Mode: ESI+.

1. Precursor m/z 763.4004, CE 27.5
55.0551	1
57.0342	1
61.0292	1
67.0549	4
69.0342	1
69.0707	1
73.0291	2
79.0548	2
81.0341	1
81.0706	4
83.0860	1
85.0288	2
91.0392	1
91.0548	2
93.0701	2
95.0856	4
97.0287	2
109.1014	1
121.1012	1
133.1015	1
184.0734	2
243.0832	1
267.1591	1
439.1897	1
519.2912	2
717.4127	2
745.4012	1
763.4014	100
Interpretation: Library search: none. No confident formula. Small ions: 133.1015 C10H13+, 121.1012 C9H13+, 109.1014 C8H13+, 97.0287 C5H5O2+, 95.0856 C7H11+, 93.0701 C7H9+, 91.0548 C7H7+, 91.0392 C3H7O3+, 85.0288 C4H5O2+, 83.0860 C6H11+, 81.0341 C5H5O+, 79.0548 C6H7+. Commonly read as 91.0548 (benzyl or tropylium), though other structures fit.

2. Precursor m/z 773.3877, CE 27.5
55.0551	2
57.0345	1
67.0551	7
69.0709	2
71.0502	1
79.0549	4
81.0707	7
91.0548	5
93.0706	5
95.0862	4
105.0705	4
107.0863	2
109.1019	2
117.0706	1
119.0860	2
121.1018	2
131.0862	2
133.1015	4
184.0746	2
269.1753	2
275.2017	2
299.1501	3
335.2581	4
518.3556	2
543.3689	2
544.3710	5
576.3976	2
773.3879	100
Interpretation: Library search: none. No confident formula. Small ions: 133.1015 C10H13+, 119.0860 C9H11+, 91.0548 C7H7+. Commonly read as 91.0548 (benzyl or tropylium), though other structures fit.

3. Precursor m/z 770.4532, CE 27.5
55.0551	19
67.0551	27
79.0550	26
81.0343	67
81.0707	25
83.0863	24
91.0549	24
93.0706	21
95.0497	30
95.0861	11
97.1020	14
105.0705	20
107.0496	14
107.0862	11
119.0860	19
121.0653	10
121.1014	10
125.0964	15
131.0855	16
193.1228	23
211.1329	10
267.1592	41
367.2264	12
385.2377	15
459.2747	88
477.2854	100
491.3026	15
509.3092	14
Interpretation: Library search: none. No confident formula. Small ions: 131.0855 C10H11+, 125.0964 C8H13O+, 121.1014 C9H13+, 121.0653 C8H9O+, 119.0860 C9H11+, 107.0496 C7H7O+, 95.0861 C7H11+, 95.0497 C6H7O+.

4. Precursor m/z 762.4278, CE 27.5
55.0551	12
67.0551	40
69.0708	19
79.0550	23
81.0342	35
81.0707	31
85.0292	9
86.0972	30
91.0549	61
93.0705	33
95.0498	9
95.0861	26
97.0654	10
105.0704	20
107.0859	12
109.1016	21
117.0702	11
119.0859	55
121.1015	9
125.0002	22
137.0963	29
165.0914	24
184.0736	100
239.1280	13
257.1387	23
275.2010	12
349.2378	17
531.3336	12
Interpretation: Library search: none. No confident formula. Small ions: 165.0914 C10H13O2+, 137.0963 C9H13O+, 121.1015 C9H13+, 119.0859 C9H11+, 117.0702 C9H9+, 109.1016 C8H13+, 107.0859 C8H11+, 105.0704 C8H9+, 97.0654 C6H9O+, 95.0861 C7H11+.

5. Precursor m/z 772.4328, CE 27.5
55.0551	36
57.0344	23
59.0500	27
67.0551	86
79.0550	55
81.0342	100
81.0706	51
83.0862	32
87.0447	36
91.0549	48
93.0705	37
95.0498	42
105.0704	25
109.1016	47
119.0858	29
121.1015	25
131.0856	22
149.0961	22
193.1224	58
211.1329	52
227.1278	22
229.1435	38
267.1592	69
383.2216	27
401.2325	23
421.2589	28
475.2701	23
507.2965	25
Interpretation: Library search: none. No confident formula. Small ions: 149.0961 C10H13O+, 131.0856 C10H11+, 121.1015 C9H13+, 119.0858 C9H11+, 109.1016 C8H13+, 105.0704 C8H9+, 95.0498 C6H7O+, 93.0705 C7H9+.

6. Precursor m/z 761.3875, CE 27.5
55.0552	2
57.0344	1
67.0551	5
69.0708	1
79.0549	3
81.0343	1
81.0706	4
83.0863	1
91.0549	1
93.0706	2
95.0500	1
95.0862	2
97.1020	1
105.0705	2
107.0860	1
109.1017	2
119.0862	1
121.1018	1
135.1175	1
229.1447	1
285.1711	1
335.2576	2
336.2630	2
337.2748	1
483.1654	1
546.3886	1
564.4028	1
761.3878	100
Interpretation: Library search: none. No confident formula. Small ions: 109.1017 C8H13+, 107.0860 C8H11+, 95.0862 C7H11+.

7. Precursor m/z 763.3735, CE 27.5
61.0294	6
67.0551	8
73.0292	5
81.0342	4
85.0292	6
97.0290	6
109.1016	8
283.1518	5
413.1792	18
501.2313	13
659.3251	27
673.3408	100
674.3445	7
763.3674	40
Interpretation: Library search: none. No confident formula. Small ions: 109.1016 C8H13+, 97.0290 C5H5O2+.

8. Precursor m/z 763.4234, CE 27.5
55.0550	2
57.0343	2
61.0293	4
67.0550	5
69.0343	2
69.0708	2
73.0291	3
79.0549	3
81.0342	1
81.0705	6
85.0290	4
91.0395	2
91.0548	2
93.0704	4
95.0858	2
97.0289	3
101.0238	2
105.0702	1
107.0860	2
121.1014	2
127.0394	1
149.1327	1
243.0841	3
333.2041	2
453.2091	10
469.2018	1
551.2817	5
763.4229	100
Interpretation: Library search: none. No confident formula. Small ions: 149.1327 C11H17+, 127.0394 C6H7O3+, 121.1014 C9H13+, 107.0860 C8H11+, 105.0702 C8H9+, 101.0238 C4H5O3+, 97.0289 C5H5O2+, 95.0858 C7H11+, 93.0704 C7H9+, 91.0548 C7H7+, 91.0395 C3H7O3+, 85.0290 C4H5O2+. Commonly read as 91.0548 (benzyl or tropylium), though other structures fit.

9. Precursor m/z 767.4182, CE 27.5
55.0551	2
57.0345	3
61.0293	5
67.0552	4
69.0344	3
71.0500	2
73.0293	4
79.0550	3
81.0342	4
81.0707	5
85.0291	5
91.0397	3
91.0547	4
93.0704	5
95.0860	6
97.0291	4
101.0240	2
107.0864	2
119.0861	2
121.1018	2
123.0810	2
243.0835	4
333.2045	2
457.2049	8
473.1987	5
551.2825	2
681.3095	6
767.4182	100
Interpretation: Ion formula probably C38H64NaO14+.
Assigned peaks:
55.0551 C4H7+
61.0293 C2H5O2+
67.0552 C5H7+
69.0344 C4H5O+
71.0500 C4H7O+
73.0293 C3H5O2+
79.0550 C6H7+
81.0342 C5H5O+
81.0707 C6H9+
85.0291 C4H5O2+
91.0397 C3H7O3+
91.0547 C7H7+
93.0704 C7H9+
95.0860 C7H11+
97.0291 C5H5O2+
101.0240 C4H5O3+
107.0864 C8H11+
119.0861 C9H11+
121.1018 C9H13+
123.0810 C8H11O+
243.0835 C9H16NaO6+
333.2045 C18H30NaO4+
457.2049 C20H34NaO10+
473.1987 C20H34NaO11+
551.2825 C27H44NaO10+
681.3095 C32H50NaO14+ (loss of C6H14)
767.4182 C38H64NaO14+ (precursor)

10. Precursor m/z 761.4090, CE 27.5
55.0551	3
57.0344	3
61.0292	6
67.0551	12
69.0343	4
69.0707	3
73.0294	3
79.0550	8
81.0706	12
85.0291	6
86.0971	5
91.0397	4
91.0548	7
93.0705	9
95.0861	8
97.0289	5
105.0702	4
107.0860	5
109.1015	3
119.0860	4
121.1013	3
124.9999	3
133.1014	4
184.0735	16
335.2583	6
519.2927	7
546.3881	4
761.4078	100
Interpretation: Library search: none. No confident formula. Small ions: 133.1014 C10H13+, 121.1013 C9H13+, 119.0860 C9H11+, 109.1015 C8H13+, 107.0860 C8H11+, 105.0702 C8H9+, 97.0289 C5H5O2+, 95.0861 C7H11+, 93.0705 C7H9+, 91.0548 C7H7+. Commonly read as 91.0548 (benzyl or tropylium), though other structures fit.

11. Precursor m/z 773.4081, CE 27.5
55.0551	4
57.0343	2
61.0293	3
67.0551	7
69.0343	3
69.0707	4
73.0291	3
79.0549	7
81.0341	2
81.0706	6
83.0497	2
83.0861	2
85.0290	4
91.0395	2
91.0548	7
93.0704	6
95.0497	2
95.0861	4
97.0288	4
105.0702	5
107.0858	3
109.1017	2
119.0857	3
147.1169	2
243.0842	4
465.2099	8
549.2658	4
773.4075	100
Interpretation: Ion formula probably C40H62NaO13+.
Possible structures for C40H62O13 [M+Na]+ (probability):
C=C1CC2CCC(O)C=CC(O)C3OC4CCC(CC(=O)CC5C(CC6OC(CCC1O2)CC(C)C6=C)OC(CC(O)CO)C5OC)OC4C(O)C3O (0.18)
C=C1CC2CCC(=O)CC3OC4C(O)CC(CCC(O)CC(=O)CC5C(CC6OC(CCC1O2)CC(C)C6=C)OC(CC(O)CO)C5OC)OC4C3O (0.06)
other (0.76)
Assigned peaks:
55.0551 C4H7+
57.0343 C3H5O+
61.0293 C2H5O2+
67.0551 C5H7+
69.0343 C4H5O+
69.0707 C5H9+
73.0291 C3H5O2+
79.0549 C6H7+
81.0341 C5H5O+
81.0706 C6H9+
83.0497 C5H7O+
83.0861 C6H11+
85.0290 C4H5O2+
91.0395 C3H7O3+
91.0548 C7H7+
93.0704 C7H9+
95.0497 C6H7O+
95.0861 C7H11+
97.0288 C5H5O2+
105.0702 C8H9+
107.0858 C8H11+
109.1017 C8H13+
119.0857 C9H11+
147.1169 C11H15+
243.0842 C9H16NaO6+
465.2099 C22H34NaO9+
549.2658 C27H42NaO10+
773.4075 C40H62NaO13+ (precursor)

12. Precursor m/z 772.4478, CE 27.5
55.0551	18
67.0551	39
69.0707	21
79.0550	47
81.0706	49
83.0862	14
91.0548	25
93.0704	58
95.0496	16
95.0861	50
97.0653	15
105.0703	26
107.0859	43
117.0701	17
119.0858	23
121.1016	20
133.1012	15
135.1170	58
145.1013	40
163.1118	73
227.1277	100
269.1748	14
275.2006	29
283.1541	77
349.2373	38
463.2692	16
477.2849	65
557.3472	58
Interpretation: C39H66NO14+; most likely C39H62O14 as [M+NH4]+. No structure assigned.
Assigned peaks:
55.0551 C4H7+
67.0551 C5H7+
69.0707 C5H9+
79.0550 C6H7+
81.0706 C6H9+
83.0862 C6H11+
91.0548 C7H7+
93.0704 C7H9+
95.0496 C6H7O+
95.0861 C7H11+
97.0653 C6H9O+
105.0703 C8H9+
107.0859 C8H11+
117.0701 C9H9+
119.0858 C9H11+
121.1016 C9H13+
133.1012 C10H13+
135.1170 C10H15+
145.1013 C11H13+
163.1118 C11H15O+
227.1277 C12H19O4+
269.1748 C15H25O4+
275.2006 C18H27O2+
283.1541 C15H23O5+
349.2373 C21H33O4+
463.2692 C26H39O7+
477.2849 C27H41O7+

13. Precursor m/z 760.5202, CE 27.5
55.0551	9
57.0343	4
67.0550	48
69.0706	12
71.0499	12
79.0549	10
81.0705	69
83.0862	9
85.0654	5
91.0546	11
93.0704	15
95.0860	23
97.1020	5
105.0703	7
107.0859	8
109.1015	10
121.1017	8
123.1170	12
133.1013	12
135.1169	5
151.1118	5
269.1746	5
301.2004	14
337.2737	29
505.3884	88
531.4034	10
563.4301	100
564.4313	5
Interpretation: C40H74NO12+; most likely C40H70O12 as [M+NH4]+. No structure assigned.
Assigned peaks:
55.0551 C4H7+
57.0343 C3H5O+
67.0550 C5H7+
69.0706 C5H9+
71.0499 C4H7O+
79.0549 C6H7+
81.0705 C6H9+
83.0862 C6H11+
85.0654 C5H9O+
91.0546 C7H7+
93.0704 C7H9+
95.0860 C7H11+
97.1020 C7H13+
105.0703 C8H9+
107.0859 C8H11+
109.1015 C8H13+
121.1017 C9H13+
123.1170 C9H15+
133.1013 C10H13+
135.1169 C10H15+
151.1118 C10H15O+
269.1746 C15H25O4+
301.2004 C16H29O5+
337.2737 C21H37O3+
505.3884 C31H53O5+
563.4301 C34H59O6+ (loss of C6H15NO6)

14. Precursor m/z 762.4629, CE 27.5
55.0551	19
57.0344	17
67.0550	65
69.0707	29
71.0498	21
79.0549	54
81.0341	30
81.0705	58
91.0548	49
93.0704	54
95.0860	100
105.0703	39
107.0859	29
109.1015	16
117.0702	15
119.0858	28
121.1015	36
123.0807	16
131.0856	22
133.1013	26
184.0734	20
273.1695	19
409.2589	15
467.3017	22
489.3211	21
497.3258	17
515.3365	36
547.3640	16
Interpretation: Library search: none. No confident formula. Small ions: 133.1013 C10H13+, 131.0856 C10H11+, 123.0807 C8H11O+, 121.1015 C9H13+, 119.0858 C9H11+, 117.0702 C9H9+, 109.1015 C8H13+, 107.0859 C8H11+, 105.0703 C8H9+, 95.0860 C7H11+, 93.0704 C7H9+, 91.0548 C7H7+, 81.0341 C5H5O+. Commonly read as 91.0548 (benzyl or tropylium), though other structures fit.

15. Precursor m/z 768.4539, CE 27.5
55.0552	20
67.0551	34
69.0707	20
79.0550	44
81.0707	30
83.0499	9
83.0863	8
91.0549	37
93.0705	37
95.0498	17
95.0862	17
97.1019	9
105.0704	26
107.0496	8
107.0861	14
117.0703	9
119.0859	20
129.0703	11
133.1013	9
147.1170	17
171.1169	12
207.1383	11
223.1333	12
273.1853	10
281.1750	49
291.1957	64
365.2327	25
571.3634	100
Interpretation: C40H66NO13+; most likely C40H62O13 as [M+NH4]+. No structure assigned.
Assigned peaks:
55.0552 C4H7+
67.0551 C5H7+
69.0707 C5H9+
79.0550 C6H7+
81.0707 C6H9+
83.0499 C5H7O+
83.0863 C6H11+
91.0549 C7H7+
93.0705 C7H9+
95.0498 C6H7O+
95.0862 C7H11+
97.1019 C7H13+
105.0704 C8H9+
107.0496 C7H7O+
107.0861 C8H11+
117.0703 C9H9+
119.0859 C9H11+
129.0703 C10H9+
133.1013 C10H13+
147.1170 C11H15+
171.1169 C13H15+
207.1383 C13H19O2+
223.1333 C13H19O3+
273.1853 C18H25O2+
281.1750 C16H25O4+
291.1957 C18H27O3+
365.2327 C21H33O5+
571.3634 C34H51O7+ (loss of C6H15NO6)

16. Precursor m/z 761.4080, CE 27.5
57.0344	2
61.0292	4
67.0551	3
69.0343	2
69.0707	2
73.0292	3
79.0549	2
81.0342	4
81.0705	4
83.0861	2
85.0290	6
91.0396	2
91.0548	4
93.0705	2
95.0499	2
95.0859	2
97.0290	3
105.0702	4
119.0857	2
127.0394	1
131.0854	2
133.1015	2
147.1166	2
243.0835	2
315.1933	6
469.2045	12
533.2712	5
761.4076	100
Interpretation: Ion formula probably C39H62NaO13+.
Assigned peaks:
57.0344 C3H5O+
61.0292 C2H5O2+
67.0551 C5H7+
69.0343 C4H5O+
69.0707 C5H9+
73.0292 C3H5O2+
79.0549 C6H7+
81.0342 C5H5O+
81.0705 C6H9+
83.0861 C6H11+
85.0290 C4H5O2+
91.0396 C3H7O3+
91.0548 C7H7+
93.0705 C7H9+
95.0499 C6H7O+
95.0859 C7H11+
97.0290 C5H5O2+
105.0702 C8H9+
119.0857 C9H11+
127.0394 C6H7O3+
131.0854 C10H11+
133.1015 C10H13+
147.1166 C11H15+
243.0835 C9H16NaO6+
315.1933 C18H28NaO3+
469.2045 C21H34NaO10+
533.2712 C27H42NaO9+
761.4076 C39H62NaO13+ (precursor)

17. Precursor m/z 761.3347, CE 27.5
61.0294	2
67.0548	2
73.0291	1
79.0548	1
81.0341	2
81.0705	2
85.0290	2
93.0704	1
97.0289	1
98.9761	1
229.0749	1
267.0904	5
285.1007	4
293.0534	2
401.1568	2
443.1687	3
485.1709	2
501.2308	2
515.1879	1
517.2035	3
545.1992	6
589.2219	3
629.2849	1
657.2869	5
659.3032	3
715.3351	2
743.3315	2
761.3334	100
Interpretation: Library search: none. No confident formula. Small ions: 97.0289 C5H5O2+, 93.0704 C7H9+, 85.0290 C4H5O2+, 81.0341 C5H5O+, 79.0548 C6H7+, 67.0548 C5H7+.

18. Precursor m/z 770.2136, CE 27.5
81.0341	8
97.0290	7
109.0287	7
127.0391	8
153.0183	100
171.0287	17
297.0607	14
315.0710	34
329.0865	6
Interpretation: C33H40NO20+; most likely C33H36O20 as [M+NH4]+. No structure assigned.
Assigned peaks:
81.0341 C5H5O+
97.0290 C5H5O2+
109.0287 C6H5O2+
127.0391 C6H7O3+
153.0183 C7H5O4+
171.0287 C7H7O5+
297.0607 C13H13O8+
315.0710 C13H15O9+
329.0865 C14H17O9+

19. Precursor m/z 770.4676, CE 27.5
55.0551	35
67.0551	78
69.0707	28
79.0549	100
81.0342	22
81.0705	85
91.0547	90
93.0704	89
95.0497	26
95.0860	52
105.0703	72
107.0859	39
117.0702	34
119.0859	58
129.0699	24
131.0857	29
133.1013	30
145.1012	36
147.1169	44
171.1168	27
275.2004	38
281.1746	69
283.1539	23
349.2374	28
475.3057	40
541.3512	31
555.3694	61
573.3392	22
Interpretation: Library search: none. No confident formula. Small ions: 171.1168 C13H15+, 147.1169 C11H15+, 145.1012 C11H13+, 133.1013 C10H13+, 131.0857 C10H11+, 129.0699 C10H9+, 119.0859 C9H11+, 117.0702 C9H9+, 107.0859 C8H11+, 105.0703 C8H9+, 95.0860 C7H11+, 95.0497 C6H7O+, 93.0704 C7H9+, 91.0547 C7H7+. Commonly read as 91.0547 (benzyl or tropylium), though other structures fit.

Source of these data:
Study organism: Bergenia purpurascens
MS platform: Q Exactive
Study: Reference metabolome of Bergenia purpurascens, several tissues, redundant spectra removed
